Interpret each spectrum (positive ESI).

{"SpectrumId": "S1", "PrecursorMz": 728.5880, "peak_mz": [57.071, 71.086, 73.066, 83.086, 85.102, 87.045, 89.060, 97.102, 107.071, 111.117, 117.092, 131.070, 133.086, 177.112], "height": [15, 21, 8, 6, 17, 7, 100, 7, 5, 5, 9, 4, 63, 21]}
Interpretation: [M+NH4]+ of C38H78O11; a weak lead is CCCCCCCCCCCCCCCCCCOCCOCCOCCOCCOCCOCCOCCOCCOCCOCCO or something close to it. Class: Organooxygen compounds. Confidence 0.53. Retention 17.1 min.
Structure candidates for C38H78O11 [M+NH4]+, most likely first: CCCCCCCCCCCCCCCCCCOCCOCCOCCOCCOCCOCCOCCOCCOCCOCCO 0.53 | not listed 0.47
Fragment ions: m/z 57.071 C4H9+ | m/z 71.086 C5H11+ | m/z 73.066 C4H9O+ | m/z 83.086 C6H11+ | m/z 85.102 C6H13+ | m/z 87.045 C4H7O2+ | m/z 97.102 C7H13+ | m/z 107.071 C4H11O3+ | m/z 111.117 C8H15+ | m/z 117.092 C6H13O2+

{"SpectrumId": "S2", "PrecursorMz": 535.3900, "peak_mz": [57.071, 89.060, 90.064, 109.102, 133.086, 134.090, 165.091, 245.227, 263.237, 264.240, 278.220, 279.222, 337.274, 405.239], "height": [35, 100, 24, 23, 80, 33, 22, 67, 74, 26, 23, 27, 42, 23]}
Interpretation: Low-mass fragments fit 109.102 C8H13+, 89.060 C4H9O2+, 57.071 C4H9+. Often a marker: 89.060 (polyethylene glycol unit); isomers are possible. Formula: undetermined. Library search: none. Retention 17.1 min.

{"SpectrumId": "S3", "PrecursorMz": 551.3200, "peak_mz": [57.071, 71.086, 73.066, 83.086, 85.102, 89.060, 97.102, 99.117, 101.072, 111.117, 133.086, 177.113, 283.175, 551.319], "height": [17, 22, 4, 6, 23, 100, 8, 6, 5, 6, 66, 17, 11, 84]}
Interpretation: C28H48NaO9+; most likely C28H48O9 as [M+Na]+. No structure assigned. This ion alone may not settle the call. Confidence 0.88. Retention 17.2 min.
Fragment ions: m/z 57.071 C4H9+ | m/z 71.086 C5H11+ | m/z 73.066 C4H9O+ | m/z 83.086 C6H11+ | m/z 85.102 C6H13+ | m/z 89.060 C4H9O2+ | m/z 97.102 C7H13+ | m/z 99.117 C7H15+ | m/z 111.117 C8H15+ | m/z 133.086 C6H13O3+ | m/z 177.113 C8H17O4+ | m/z 283.175 C12H27O7+ | m/z 551.319 C28H48NaO9+ precursor

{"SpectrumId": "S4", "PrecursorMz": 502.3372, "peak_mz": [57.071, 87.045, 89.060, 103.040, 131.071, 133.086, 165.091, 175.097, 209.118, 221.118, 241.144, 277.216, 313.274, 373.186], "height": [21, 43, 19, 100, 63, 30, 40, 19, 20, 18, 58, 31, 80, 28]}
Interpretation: [M+NH4]+ of C26H44O8; best candidate, uncertain: CC(C)(C)CC(C)(C)c1ccc(OCCOCCOCCOCCOCCOCC(=O)O)cc1. Confidence 0.56. Retention 17.2 min.
Structure candidates for C26H44O8 [M+NH4]+, most likely first: CC(C)(C)CC(C)(C)c1ccc(OCCOCCOCCOCCOCCOCC(=O)O)cc1 0.56 | CCCCCCCCc1ccc(OCCOCCOCCOCCOCCOCC(=O)O)cc1 0.12 | CCCCCC(C)(C)c1ccc(OCCOCCOCCOCCOCCOCC(=O)O)cc1 0.03 | not listed 0.29
Fragment ions: m/z 57.071 C4H9+ | m/z 87.045 C4H7O2+ | m/z 89.060 C4H9O2+ | m/z 103.040 C4H7O3+ | m/z 131.071 C6H11O3+ | m/z 133.086 C6H13O3+ | m/z 165.091 C10H13O2+ | m/z 175.097 C8H15O4+ | m/z 209.118 C12H17O3+ | m/z 221.118 C13H17O3+ | m/z 241.144 C13H21O4+ | m/z 277.216 C18H29O2+ | m/z 313.274 C19H37O3+ (C7H11NO5 lost) | m/z 373.186 C18H29O8+ (C8H19N lost)

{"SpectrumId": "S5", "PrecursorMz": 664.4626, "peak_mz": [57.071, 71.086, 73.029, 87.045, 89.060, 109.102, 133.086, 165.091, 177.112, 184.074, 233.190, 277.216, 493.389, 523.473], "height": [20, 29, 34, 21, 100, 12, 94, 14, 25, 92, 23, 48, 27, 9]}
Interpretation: Low-mass fragments fit 109.102 C8H13+, 89.060 C4H9O2+, 87.045 C4H7O2+, 73.029 C3H5O2+, 71.086 C5H11+, 57.071 C4H9+. Often a marker: 89.060 (polyethylene glycol unit); isomers are possible. Formula: undetermined. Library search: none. Retention 17.2 min.

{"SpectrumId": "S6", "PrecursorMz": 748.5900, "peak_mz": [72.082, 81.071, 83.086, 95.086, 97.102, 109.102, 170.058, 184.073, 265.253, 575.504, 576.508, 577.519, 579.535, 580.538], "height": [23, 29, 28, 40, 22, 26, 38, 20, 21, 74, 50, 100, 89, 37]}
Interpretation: Low-mass fragments fit 109.102 C8H13+, 97.102 C7H13+, 95.086 C7H11+, 83.086 C6H11+, 81.071 C6H9+, 72.082 C4H10N+. Formula: undetermined. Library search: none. Retention 17.2 min.

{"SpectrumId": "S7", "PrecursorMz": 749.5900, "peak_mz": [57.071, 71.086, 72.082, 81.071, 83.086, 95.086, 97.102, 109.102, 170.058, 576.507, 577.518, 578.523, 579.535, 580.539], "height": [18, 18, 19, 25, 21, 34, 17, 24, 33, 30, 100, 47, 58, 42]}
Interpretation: Low-mass fragments fit 109.102 C8H13+, 97.102 C7H13+, 95.086 C7H11+, 83.086 C6H11+, 81.071 C6H9+, 72.082 C4H10N+, 71.086 C5H11+, 57.071 C4H9+. Tentative formulas, best first: C40H81N2O10+, score 0.17. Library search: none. Retention 17.3 min.

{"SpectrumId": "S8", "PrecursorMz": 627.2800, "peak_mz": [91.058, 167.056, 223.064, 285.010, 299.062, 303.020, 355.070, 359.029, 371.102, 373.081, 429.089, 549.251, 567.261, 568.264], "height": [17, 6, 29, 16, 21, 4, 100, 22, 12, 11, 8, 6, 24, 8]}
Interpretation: Likely siloxane background ion. Confidence 0.95. Retention 17.3 min.

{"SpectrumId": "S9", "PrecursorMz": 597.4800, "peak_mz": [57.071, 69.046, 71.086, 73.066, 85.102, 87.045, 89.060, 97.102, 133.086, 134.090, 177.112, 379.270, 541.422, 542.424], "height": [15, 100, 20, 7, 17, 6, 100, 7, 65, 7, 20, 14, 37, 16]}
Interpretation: Mass differences fit C4H8 to 541.422. Low-mass fragments fit 97.102 C7H13+, 89.060 C4H9O2+, 87.045 C4H7O2+, 85.102 C6H13+, 73.066 C4H9O+, 71.086 C5H11+, 69.046 C3H5N2+, 57.071 C4H9+. Often a marker: 89.060 (polyethylene glycol unit); isomers are possible. Formula: undetermined. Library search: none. Retention 17.3 min.

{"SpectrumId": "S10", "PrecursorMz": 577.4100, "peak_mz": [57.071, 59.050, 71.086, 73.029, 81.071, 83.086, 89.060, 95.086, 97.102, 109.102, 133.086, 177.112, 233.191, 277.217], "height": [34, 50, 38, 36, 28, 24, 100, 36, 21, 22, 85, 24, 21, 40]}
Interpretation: Tentative formulas, best first: C34H57O7+, score 0.65. If right, neutral C34H56O7, [M+H]+. Under C34H57O7+: main product ions: 277.217 C18H29O2+, 233.191 C16H25O+, 109.102 C8H13+, 97.102 C7H13+, 95.086 C7H11+, 83.086 C6H11+, 81.071 C6H9+, 73.029 C3H5O2+, 71.086 C5H11+, 59.050 C3H7O+, 57.071 C4H9+. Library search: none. Retention 17.4 min.

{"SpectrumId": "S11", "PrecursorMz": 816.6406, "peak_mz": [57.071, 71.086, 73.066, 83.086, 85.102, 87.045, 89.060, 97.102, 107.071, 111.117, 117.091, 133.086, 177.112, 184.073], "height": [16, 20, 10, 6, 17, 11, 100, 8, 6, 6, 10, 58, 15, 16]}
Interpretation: C42H90NO13+; most likely C42H86O13 as [M+NH4]+. No structure assigned. Class: Organooxygen compounds. Confidence 0.97. Retention 17.4 min.
Structure candidates for C42H86O13 [M+NH4]+, most likely first: CCCCCCCCCCCCCCCCCCOCCOCCOCCOCCOCCOCCOCCOCCOCCOCCOCCOCCO 0.30 | not listed 0.70
Fragment ions: m/z 57.071 C4H9+ | m/z 71.086 C5H11+ | m/z 73.066 C4H9O+ | m/z 83.086 C6H11+ | m/z 85.102 C6H13+ | m/z 87.045 C4H7O2+ | m/z 89.060 C4H9O2+ | m/z 97.102 C7H13+ | m/z 107.071 C4H11O3+ | m/z 111.117 C8H15+ | m/z 117.091 C6H13O2+ | m/z 133.086 C6H13O3+ | m/z 177.112 C8H17O4+ | m/z 184.073 C9H12O4+•

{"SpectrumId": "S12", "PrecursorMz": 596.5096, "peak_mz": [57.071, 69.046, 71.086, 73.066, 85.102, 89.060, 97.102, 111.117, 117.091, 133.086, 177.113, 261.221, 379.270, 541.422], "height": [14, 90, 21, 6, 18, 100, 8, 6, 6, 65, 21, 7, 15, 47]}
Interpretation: [M+NH4]+ of C32H66O8; a weak lead is CCCCCCCCCCCCCCCCCCOCCOCCOCCOCCOCCOCCOCCO or something close to it. Class: Organooxygen compounds. Confidence 0.52. Retention 17.4 min.
Structure candidates for C32H66O8 [M+NH4]+, most likely first: CCCCCCCCCCCCCCCCCCOCCOCCOCCOCCOCCOCCOCCO 0.41 | not listed 0.59
Fragment ions: m/z 57.071 C4H9+ | m/z 71.086 C5H11+ | m/z 73.066 C4H9O+ | m/z 85.102 C6H13+ | m/z 97.102 C7H13+ | m/z 111.117 C8H15+ | m/z 117.091 C6H13O2+ | m/z 261.221 C18H29O+

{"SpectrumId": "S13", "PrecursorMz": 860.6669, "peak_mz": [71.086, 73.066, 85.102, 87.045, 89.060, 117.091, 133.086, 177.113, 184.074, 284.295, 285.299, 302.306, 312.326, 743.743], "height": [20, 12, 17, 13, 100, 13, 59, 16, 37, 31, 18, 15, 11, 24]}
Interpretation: Low-mass fragments fit 89.060 C4H9O2+, 87.045 C4H7O2+, 85.102 C6H13+, 71.086 C5H11+. Often a marker: 89.060 (polyethylene glycol unit); isomers are possible. Formula: undetermined. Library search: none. Retention 17.5 min.

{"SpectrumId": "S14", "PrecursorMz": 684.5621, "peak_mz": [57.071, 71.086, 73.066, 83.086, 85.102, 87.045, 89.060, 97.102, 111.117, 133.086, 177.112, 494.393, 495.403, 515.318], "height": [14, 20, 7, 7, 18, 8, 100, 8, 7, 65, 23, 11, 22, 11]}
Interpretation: [M+NH4]+ of C36H74O10; a weak lead is CCCCCCCCCCCCCCCCCCOCCOCCOCCOCCOCCOCCOCCOCCOCCO or something close to it. Class: Organooxygen compounds. Confidence 0.52. Retention 17.6 min.
Structure candidates for C36H74O10 [M+NH4]+, most likely first: CCCCCCCCCCCCCCCCCCOCCOCCOCCOCCOCCOCCOCCOCCOCCO 0.52 | not listed 0.48
Fragment ions: m/z 57.071 C4H9+ | m/z 71.086 C5H11+ | m/z 73.066 C4H9O+ | m/z 83.086 C6H11+ | m/z 85.102 C6H13+ | m/z 87.045 C4H7O2+ | m/z 97.102 C7H13+ | m/z 111.117 C8H15+

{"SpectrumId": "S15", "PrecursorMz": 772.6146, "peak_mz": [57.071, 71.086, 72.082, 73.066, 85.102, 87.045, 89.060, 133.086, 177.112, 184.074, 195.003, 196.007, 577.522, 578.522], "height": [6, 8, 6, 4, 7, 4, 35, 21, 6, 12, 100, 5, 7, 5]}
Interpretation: Low-mass fragments fit 89.060 C4H9O2+, 85.102 C6H13+, 72.082 C4H10N+, 71.086 C5H11+, 57.071 C4H9+. Often a marker: 89.060 (polyethylene glycol unit); isomers are possible. Formula: undetermined. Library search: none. Retention 17.6 min.

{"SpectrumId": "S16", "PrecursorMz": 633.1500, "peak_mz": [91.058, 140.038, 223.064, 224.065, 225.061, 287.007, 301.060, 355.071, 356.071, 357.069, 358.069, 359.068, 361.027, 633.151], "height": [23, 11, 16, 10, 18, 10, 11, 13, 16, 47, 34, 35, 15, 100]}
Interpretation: Formula: undetermined. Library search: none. Retention 17.7 min.

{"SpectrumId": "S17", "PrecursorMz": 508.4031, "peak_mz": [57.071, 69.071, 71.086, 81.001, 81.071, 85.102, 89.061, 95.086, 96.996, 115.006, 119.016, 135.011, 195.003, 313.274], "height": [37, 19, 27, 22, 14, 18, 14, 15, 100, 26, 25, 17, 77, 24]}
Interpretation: Low-mass fragments fit 95.086 C7H11+, 89.061 C4H9O2+, 85.102 C6H13+, 81.071 C6H9+, 71.086 C5H11+, 69.071 C5H9+, 57.071 C4H9+. Formula: undetermined. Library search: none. Retention 17.7 min.

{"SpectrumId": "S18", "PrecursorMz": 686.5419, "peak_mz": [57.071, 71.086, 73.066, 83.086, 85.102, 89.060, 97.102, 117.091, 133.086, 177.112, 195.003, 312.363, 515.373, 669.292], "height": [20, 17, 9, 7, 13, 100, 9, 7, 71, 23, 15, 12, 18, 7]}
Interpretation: [M+NH4]+ of C35H72O11; a weak lead is CCCCCCCCCCCCCCCOCCOCCOCCOCCOCCOCCOCCOCCOCCOCCO or something close to it. Class: Organooxygen compounds. Confidence 0.52. Retention 17.7 min.
Structure candidates for C35H72O11 [M+NH4]+, most likely first: CCCCCCCCCCCCCCCOCCOCCOCCOCCOCCOCCOCCOCCOCCOCCO 0.40 | not listed 0.60
Fragment ions: m/z 57.071 C4H9+ | m/z 71.086 C5H11+ | m/z 73.066 C4H9O+ | m/z 83.086 C6H11+ | m/z 85.102 C6H13+ | m/z 89.060 C4H9O2+ | m/z 97.102 C7H13+ | m/z 117.091 C6H13O2+ | m/z 133.086 C6H13O3+ | m/z 177.112 C8H17O4+ | m/z 312.363 C21H46N+

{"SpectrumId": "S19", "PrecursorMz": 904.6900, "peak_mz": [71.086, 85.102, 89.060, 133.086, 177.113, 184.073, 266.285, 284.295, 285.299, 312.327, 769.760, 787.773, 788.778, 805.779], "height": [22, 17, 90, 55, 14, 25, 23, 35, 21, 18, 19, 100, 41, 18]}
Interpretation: Low-mass fragments fit 89.060 C4H9O2+, 85.102 C6H13+, 71.086 C5H11+. Often a marker: 89.060 (polyethylene glycol unit); isomers are possible. Formula: undetermined. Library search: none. Retention 17.7 min.

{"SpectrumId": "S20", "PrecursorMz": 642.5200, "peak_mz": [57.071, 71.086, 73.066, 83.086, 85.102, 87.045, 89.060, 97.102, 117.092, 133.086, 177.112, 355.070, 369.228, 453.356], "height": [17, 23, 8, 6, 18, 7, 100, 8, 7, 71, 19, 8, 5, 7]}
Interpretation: [M+NH4]+ of C33H68O10; a weak lead is CCCCCCCCCCCCCCCOCCOCCOCCOCCOCCOCCOCCOCCOCCO or something close to it. Class: Organooxygen compounds. Confidence 0.56. Retention 17.8 min.
Structure candidates for C33H68O10 [M+NH4]+, most likely first: CCCCCCCCCCCCCCCOCCOCCOCCOCCOCCOCCOCCOCCOCCO 0.56 | not listed 0.44
Fragment ions: m/z 57.071 C4H9+ | m/z 71.086 C5H11+ | m/z 73.066 C4H9O+ | m/z 83.086 C6H11+ | m/z 85.102 C6H13+ | m/z 87.045 C4H7O2+ | m/z 89.060 C4H9O2+ | m/z 97.102 C7H13+ | m/z 117.092 C6H13O2+ | m/z 133.086 C6H13O3+ | m/z 177.112 C8H17O4+

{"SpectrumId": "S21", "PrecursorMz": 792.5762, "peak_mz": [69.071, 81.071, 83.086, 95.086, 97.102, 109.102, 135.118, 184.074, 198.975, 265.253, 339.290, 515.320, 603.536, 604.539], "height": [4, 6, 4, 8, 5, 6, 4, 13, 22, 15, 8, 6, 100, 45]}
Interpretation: Best ion formula, uncertain: C42H83NO10P+. Class: Glycerophospholipids. Confidence 0.89. Retention 17.8 min.
Fragment ions: m/z 69.071 C5H9+ | m/z 81.071 C6H9+ | m/z 83.086 C6H11+ | m/z 95.086 C7H11+ | m/z 97.102 C7H13+ | m/z 109.102 C8H13+ | m/z 135.118 C10H15+ | m/z 184.074 C5H15NO4P+ | m/z 265.253 C18H33O+ | m/z 339.290 C21H39O3+ | m/z 603.536 C39H71O4+ (C3H12NO6P lost)

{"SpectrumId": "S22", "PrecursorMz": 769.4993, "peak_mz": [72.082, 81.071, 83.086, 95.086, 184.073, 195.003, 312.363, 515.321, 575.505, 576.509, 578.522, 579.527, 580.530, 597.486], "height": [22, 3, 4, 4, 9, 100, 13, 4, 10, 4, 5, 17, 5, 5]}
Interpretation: C40H75NaO10P+; most likely C40H75O10P as [M+Na]+. No structure assigned. Class: Glycerophospholipids. Confidence 0.78. Retention 17.8 min.
Fragment ions: m/z 95.086 C7H11+ | m/z 195.003 C3H9NaO6P+

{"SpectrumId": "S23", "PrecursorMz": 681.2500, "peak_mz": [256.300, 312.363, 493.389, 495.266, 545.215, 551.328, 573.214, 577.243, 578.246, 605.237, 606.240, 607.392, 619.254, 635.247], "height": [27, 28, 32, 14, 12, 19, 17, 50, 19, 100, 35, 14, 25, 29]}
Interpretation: Mass differences fit CH2O2 to 635.247. Formula: undetermined. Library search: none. Retention 17.9 min.

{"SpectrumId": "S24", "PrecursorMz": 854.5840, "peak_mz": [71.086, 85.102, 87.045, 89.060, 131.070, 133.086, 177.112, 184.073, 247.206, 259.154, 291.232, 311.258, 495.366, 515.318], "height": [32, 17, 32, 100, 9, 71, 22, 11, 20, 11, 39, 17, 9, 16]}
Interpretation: [M+NH4]+ of C43H80O15; a weak lead is CCCCCCCCCc1ccc(OCCOCCOCCOCCOCCOCCOCCOCCOCCOCCOCCOCCOCCOCCO)cc1 or something close to it. Confidence 0.52. Retention 17.9 min.
Structure candidates for C43H80O15 [M+NH4]+, most likely first: CCCCCCCCCc1ccc(OCCOCCOCCOCCOCCOCCOCCOCCOCCOCCOCCOCCOCCOCCO)cc1 0.33 | CCC(C)CCC(CC)c1ccc(OCCOCCOCCOCCOCCOCCOCCOCCOCCOCCOCCOCCOCCOCCO)cc1 0.06 | CCCCCCC(C)(C)c1ccc(OCCOCCOCCOCCOCCOCCOCCOCCOCCOCCOCCOCCOCCOCCO)cc1 0.04 | not listed 0.57
Fragment ions: m/z 71.086 C5H11+ | m/z 85.102 C6H13+ | m/z 87.045 C4H7O2+ | m/z 89.060 C4H9O2+ | m/z 131.070 C6H11O3+ | m/z 133.086 C6H13O3+ | m/z 177.112 C8H17O4+ | m/z 184.073 C9H12O4+• | m/z 247.206 C17H27O+ | m/z 259.154 C13H23O5+ | m/z 291.232 C19H31O2+ | m/z 311.258 C19H35O3+

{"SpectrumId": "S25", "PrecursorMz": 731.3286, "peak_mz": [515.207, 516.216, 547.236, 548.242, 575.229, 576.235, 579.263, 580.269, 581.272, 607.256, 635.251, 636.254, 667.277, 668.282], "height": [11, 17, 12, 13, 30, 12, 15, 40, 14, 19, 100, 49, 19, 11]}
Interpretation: Tentative formulas, best first: C39H47N4O10+, score 0.14. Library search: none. Retention 17.9 min.

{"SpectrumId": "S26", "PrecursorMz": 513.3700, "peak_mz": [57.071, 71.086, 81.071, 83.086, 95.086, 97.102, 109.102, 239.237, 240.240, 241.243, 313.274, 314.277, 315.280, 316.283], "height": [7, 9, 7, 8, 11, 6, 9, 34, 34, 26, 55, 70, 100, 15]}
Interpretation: Low-mass fragments fit 109.102 C8H13+, 97.102 C7H13+, 95.086 C7H11+, 83.086 C6H11+, 81.071 C6H9+, 71.086 C5H11+, 57.071 C4H9+. Formula: undetermined. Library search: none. Retention 17.9 min.

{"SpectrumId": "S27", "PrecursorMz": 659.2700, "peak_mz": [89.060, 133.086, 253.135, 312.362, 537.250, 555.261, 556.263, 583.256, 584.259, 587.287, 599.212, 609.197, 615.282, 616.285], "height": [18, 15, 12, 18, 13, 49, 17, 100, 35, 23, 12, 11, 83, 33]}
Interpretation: Mass differences fit CO2 to 615.282. Low-mass fragments fit 89.060 C4H9O2+. Often a marker: 89.060 (polyethylene glycol unit); isomers are possible. Formula: undetermined. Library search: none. Retention 17.9 min.

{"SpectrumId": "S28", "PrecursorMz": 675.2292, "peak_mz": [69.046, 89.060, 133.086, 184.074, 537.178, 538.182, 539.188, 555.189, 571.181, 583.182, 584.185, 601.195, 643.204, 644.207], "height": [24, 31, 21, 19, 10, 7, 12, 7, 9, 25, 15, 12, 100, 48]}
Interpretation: Best ion formula, uncertain: C33H39O15+. Confidence 0.58. Retention 18.0 min.
Fragment ions: m/z 89.060 C4H9O2+ | m/z 133.086 C6H13O3+ | m/z 184.074 C9H12O4+• | m/z 537.178 C29H29O10+ (C4H10O5 lost) | m/z 555.189 C29H31O11+ (C4H8O4 lost) | m/z 571.181 C29H31O12+ (C4H8O3 lost) | m/z 583.182 C30H31O12+ (C3H8O3 lost) | m/z 601.195 C30H33O13+ (C3H6O2 lost) | m/z 643.204 C32H35O14+ (CH4O lost)

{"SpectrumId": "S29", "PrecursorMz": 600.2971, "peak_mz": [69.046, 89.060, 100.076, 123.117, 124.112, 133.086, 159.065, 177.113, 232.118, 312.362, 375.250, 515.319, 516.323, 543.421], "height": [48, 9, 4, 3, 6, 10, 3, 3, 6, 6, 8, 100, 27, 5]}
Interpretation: Low-mass fragments fit 124.112 C8H14N+, 89.060 C4H9O2+, 69.046 C3H5N2+. Formula: undetermined. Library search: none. Retention 18.0 min.

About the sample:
Source: Nostoc punctiforme
Instrument: Q Exactive
Preparation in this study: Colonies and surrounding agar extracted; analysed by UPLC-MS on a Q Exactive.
Extract: colony and surrounding agar
Strain: ATCC 29133 (PCC 73102)
Genotype: pks2 knockout
Data set: Nostoc punctiforme ATCC 29133
